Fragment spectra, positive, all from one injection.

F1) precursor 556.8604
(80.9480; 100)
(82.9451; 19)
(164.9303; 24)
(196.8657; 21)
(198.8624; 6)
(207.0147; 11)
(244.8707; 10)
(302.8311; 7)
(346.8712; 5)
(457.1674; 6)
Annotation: Reads as inorganic or metal-containing ion. Elutes at 0.6 min.

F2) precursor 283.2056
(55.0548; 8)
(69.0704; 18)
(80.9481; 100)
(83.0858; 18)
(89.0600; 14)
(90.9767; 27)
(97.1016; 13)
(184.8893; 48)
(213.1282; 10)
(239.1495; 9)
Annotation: Ion formula C20H27O+; adduct and structure open. A better scan would help confirm this. Some main peaks are unassigned, so the spectrum may be mixed. Elutes at 7.3 min.

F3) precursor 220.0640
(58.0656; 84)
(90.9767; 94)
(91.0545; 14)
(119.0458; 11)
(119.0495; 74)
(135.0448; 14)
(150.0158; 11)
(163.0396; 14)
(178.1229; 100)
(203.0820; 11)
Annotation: By mass alone: 91.0545 C7H7+, 58.0656 C3H8N+. No confident formula. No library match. Elutes at 4.1 min.

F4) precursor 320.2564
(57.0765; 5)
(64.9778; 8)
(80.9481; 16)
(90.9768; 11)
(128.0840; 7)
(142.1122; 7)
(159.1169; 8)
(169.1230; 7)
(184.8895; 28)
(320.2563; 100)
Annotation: By mass alone: 169.1230 C10H17O2+. No confident formula. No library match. Elutes at 6.2 min.

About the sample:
Organism or sample type: Rattus norvegicus
Acquired on: Q Exactive
Sex: female
Title: Nicotine Feeding Response Metabolomics
Tags: nicotine, untargetted metabolomics
MassIVE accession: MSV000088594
